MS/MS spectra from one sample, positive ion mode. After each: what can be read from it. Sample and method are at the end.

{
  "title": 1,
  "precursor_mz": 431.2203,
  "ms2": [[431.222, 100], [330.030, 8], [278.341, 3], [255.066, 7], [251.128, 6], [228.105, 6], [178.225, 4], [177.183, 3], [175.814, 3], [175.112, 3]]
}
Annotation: No confident formula. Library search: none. CE 20.

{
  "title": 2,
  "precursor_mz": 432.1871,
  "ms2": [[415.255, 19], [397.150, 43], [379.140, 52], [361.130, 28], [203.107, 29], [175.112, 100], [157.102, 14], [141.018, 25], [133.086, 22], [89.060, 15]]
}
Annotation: Tentative composition C19H30NO10+. CE 20.
Assigned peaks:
  m/z 89.060 C4H9O2+
  m/z 133.086 C6H13O3+
  m/z 141.018 C6H5O4+
  m/z 157.102 C12H13+
  m/z 175.112 C12H15O+
  m/z 203.107 C13H15O2+
  m/z 361.130 C19H21O7+ loss of H9NO3
  m/z 379.140 C19H23O8+ loss of 2 H2O + NH3
  m/z 397.150 C19H25O9+ loss of H2O + NH3

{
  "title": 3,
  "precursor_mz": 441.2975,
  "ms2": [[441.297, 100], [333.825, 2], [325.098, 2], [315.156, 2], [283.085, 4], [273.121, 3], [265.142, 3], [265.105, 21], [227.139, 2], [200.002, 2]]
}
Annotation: Ion formula C26H42NaO4+; adduct and structure open. Another ion of the same compound would help confirm this. CE 20.

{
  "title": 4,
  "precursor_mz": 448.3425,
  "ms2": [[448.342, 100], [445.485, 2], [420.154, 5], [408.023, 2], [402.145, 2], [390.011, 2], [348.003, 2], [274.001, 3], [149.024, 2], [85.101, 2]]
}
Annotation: Tentative composition C27H46NO4+. CE 20.

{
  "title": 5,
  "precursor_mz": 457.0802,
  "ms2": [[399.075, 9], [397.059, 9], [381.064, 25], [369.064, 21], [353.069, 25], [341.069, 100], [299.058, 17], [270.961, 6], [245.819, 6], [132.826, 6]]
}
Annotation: Tentative formulas, best first: C22H18ClN2O7+ (76% of fragment height). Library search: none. CE 20.

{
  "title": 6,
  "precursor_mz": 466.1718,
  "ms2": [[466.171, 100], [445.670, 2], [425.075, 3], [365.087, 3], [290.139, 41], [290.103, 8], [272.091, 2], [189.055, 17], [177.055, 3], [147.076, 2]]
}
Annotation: Losses from the precursor: C6H8O6 to 290.139. Tentative formulas, best first: C22H28NO10+ (57% of fragment height). If C22H28NO10+: main product ions: 365.087 C17H17O9+, 290.139 C16H20NO4+, 290.103 C15H16NO5+, 272.091 C15H14NO4+, 189.055 C11H9O3+, 177.055 C10H9O3+. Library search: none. CE 20.

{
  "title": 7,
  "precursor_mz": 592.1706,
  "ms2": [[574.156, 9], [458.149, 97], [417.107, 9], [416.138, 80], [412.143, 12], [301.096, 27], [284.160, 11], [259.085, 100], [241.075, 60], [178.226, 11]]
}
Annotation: Losses from the precursor: C6H8O6 to 416.138. Tentative formulas, best first: C24H34NO14S+ (69% of fragment height). If C24H34NO14S+: assigned ions: 458.149 C20H28NO9S+, 417.107 C14H25O12S+, 416.138 C18H26NO8S+, 412.143 C19H26NO7S+, 301.096 C10H21O8S+, 259.085 C8H19O7S+, 241.075 C8H17O6S+. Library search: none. CE 20.

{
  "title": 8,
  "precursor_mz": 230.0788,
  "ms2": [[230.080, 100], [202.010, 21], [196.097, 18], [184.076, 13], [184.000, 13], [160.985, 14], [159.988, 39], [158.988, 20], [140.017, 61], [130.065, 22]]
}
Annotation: Tentative composition C11H13NNaO3+. Another ion of the same compound would help confirm this. CE 25.

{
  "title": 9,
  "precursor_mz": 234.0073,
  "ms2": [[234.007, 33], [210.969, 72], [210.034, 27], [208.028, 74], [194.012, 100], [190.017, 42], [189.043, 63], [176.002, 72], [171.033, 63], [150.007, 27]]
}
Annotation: Probably not a sample metabolite as such: calcium adduct ion, CaC6H11N2O3Cl+. CE 25.

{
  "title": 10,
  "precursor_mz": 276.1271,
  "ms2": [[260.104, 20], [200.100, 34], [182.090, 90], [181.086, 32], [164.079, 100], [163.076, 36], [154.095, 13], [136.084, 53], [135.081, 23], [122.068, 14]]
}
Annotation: No confident formula. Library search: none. CE 25.

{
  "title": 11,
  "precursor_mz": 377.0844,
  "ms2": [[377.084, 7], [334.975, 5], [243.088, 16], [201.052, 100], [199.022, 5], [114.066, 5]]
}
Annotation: Losses from the precursor: C6H8O6 to 201.052. No confident formula. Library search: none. CE 25.

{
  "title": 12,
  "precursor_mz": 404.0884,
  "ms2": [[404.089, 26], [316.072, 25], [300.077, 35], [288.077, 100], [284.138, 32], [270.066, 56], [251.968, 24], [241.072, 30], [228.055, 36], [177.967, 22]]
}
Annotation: Losses from the precursor: C6H8O6 to 228.055. No confident formula. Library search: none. CE 25.

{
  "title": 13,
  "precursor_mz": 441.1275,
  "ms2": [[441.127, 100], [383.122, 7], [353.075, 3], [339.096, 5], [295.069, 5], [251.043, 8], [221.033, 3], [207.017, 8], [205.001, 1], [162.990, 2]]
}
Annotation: Losses from the precursor: C6H10O4 to 295.069. Tentative formulas, best first: C20H22N2NaO8+ (92% of fragment height); C16H26ClN2O10+ (100% of fragment height). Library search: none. CE 25.

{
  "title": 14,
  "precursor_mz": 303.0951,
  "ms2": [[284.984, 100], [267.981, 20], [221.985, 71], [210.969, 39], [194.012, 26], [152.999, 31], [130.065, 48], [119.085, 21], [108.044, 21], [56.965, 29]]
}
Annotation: Low-mass fragments fit 130.065 C9H8N+, 119.085 C9H11+, 108.044 C6H6NO+. Commonly read as 130.065 (indole methylene), though other structures fit. No confident formula. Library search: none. CE 50.

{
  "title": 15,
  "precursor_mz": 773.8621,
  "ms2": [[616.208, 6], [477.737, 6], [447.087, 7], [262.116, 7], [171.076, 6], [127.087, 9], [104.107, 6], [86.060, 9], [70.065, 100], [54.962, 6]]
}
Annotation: Low-mass fragments fit 127.087 C6H11N2O+, 104.107 C5H14NO+, 86.060 C4H8NO+, 70.065 C4H8N+. Commonly read as 70.065 (proline immonium), though other structures fit. No confident formula. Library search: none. CE 80.

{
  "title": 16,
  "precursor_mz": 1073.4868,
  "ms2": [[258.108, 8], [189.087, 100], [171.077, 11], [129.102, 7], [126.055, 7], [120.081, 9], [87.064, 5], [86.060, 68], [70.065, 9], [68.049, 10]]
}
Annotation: Low-mass fragments fit 171.077 C7H11N2O3+, 129.102 C6H13N2O+, 126.055 C6H8NO2+, 120.081 C8H10N+, 86.060 C4H8NO+, 70.065 C4H8N+, 68.049 C4H6N+. No confident formula. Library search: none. CE 30.

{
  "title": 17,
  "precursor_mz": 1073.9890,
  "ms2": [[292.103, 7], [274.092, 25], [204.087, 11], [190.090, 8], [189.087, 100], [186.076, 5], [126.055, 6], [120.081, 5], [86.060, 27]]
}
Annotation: Low-mass fragments fit 126.055 C6H8NO2+, 86.060 C4H8NO+. No confident formula. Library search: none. CE 30.

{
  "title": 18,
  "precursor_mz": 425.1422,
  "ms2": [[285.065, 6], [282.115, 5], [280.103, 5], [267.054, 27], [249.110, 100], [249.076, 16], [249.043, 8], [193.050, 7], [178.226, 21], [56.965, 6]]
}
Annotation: Tentative composition C18H26NaO10+. CE 50.
Assigned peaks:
  m/z 193.050 C10H9O4+
  m/z 249.076 C13H13O5+
  m/z 249.110 C12H18NaO4+

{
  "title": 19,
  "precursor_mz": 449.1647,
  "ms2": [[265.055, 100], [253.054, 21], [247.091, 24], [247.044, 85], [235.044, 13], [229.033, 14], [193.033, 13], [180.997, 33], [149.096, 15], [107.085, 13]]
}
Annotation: Low-mass fragments fit 107.085 C8H11+. No confident formula. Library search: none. CE 50.

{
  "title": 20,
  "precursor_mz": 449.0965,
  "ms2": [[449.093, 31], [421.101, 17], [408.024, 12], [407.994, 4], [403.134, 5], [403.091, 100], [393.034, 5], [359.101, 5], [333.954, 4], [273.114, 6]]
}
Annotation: Losses from the precursor: CO to 421.101, CH2O2 to 403.091. Tentative formulas, best first: C17H22ClN2O10+ (58% of fragment height). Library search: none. CE 10.

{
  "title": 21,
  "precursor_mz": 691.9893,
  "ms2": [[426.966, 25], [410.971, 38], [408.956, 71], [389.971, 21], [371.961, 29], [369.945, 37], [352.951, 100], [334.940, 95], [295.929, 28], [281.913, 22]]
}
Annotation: Reads as inorganic or metal-containing ion. CE 50.

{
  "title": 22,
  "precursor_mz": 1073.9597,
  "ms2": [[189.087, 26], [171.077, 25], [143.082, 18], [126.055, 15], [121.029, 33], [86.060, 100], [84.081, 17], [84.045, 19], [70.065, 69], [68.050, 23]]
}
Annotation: Low-mass fragments fit 171.077 C7H11N2O3+, 143.082 C6H11N2O2+, 126.055 C6H8NO2+, 86.060 C4H8NO+, 84.081 C5H10N+, 84.045 C4H6NO+, 70.065 C4H8N+, 68.050 C4H6N+. Commonly read as 84.081 (lysine or pipecolate immonium), 84.045 (glutamate or glutamine fragment), 70.065 (proline immonium), though other structures fit. No confident formula. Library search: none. CE 50.

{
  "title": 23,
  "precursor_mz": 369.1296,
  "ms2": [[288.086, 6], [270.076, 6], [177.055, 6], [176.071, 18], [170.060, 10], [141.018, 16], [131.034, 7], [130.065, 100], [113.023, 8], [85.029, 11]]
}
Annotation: Ion C16H21N2O8+, likely [M+NH4]+ of C16H17NO8; structure open. CE 30.
Ranked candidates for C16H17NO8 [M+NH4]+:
  O=C(O)Cc1cn(C2OC(C(=O)O)C(O)C(O)C2O)c2ccccc12 (in silico) 0.11
  other 0.89
Assigned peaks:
  m/z 85.029 C4H5O2+
  m/z 113.023 C5H5O3+
  m/z 130.065 C9H8N+
  m/z 131.034 C5H7O4+
  m/z 141.018 C6H5O4+
  m/z 170.060 C11H8NO+
  m/z 176.071 C10H10NO2+
  m/z 177.055 C10H9O3+
  m/z 270.076 C15H12NO4+ loss of CH9NO4
  m/z 288.086 C15H14NO5+ loss of CH7NO3

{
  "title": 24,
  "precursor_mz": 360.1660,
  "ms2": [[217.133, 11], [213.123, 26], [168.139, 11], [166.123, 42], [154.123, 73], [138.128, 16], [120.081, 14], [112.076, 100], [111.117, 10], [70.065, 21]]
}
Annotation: Tentative composition C16H26NO8+. CE 30.
Assigned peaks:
  m/z 70.065 C4H8N+
  m/z 111.117 C8H15+
  m/z 112.076 C6H10NO+
  m/z 120.081 C8H10N+
  m/z 138.128 C9H16N+
  m/z 154.123 C9H16NO+
  m/z 166.123 C10H16NO+
  m/z 168.139 C10H18NO+

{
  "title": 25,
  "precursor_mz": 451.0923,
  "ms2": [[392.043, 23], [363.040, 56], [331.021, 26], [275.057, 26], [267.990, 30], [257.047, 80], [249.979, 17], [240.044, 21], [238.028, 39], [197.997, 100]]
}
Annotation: Tentative formulas, best first: C18H19N4O8S+ (97% of fragment height). The first would be C18H18N4O8S as [M+H]+. If C18H19N4O8S+: peaks explained: 363.040 C14H11N4O6S+, 197.997 C6H4N3O3S+. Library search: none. CE 25.

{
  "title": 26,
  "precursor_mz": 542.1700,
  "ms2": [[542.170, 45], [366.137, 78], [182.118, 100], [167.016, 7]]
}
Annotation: Losses from the precursor: C6H8O6 to 366.137. Tentative formulas, best first: C24H32NO11S+ (95% of fragment height). If C24H32NO11S+: main product ions: 366.137 C18H24NO5S+, 182.118 C10H16NO2+, 167.016 C8H7O2S+. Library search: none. CE 25.

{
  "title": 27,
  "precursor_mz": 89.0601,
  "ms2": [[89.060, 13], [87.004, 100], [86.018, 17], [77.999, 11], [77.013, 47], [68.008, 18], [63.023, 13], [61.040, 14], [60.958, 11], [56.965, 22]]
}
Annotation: Ion formula C4H9O2+; adduct and structure open. Possibly formed in the source. Some main peaks are unassigned, so the spectrum may be mixed. CE 20.

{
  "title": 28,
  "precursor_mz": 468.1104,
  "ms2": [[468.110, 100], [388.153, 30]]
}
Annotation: Ion C19H23ClN5O5S+, likely [M+H]+ of C19H22ClN5O5S; structure open. Class: Diazinanes. A better scan would help confirm this. CE 15.
Ranked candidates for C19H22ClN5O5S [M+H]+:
  O=c1n(CCCN2CCN(c3ccc(OS(=O)(=O)O)c(Cl)c3)CC2)nc2ccccn12 (in silico) 0.13
  O=c1n(CCCN2CCN(c3ccc(Cl)c(OS(=O)(=O)O)c3)CC2)nc2ccccn12 (in silico) 0.07
  other 0.80
Assigned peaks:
  m/z 388.153 C19H23ClN5O2+ loss of SO3
  m/z 468.110 C19H23ClN5O5S+ precursor

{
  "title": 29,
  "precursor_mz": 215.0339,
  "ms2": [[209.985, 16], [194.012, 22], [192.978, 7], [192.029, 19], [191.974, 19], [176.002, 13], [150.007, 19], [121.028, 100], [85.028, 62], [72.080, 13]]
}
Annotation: Probably not a sample metabolite as such: calcium adduct ion, CaC6H11N2O4+. CE 20.

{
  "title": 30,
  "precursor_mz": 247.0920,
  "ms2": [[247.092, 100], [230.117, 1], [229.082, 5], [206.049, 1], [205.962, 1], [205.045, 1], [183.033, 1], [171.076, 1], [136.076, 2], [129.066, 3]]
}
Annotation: Losses from the precursor: H2O to 229.082, C3H6 to 205.045. Tentative formulas, best first: C9H15N2O6+ (50% of fragment height). The first would be C9H14N2O6 as [M+H]+. If C9H15N2O6+: peaks explained: 229.082 C9H13N2O5+, 205.045 C6H9N2O6+, 171.076 C7H11N2O3+, 136.076 C8H10NO+, 129.066 C5H9N2O2+. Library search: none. CE 10.

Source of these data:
Source given for the study: Homo sapiens
Project: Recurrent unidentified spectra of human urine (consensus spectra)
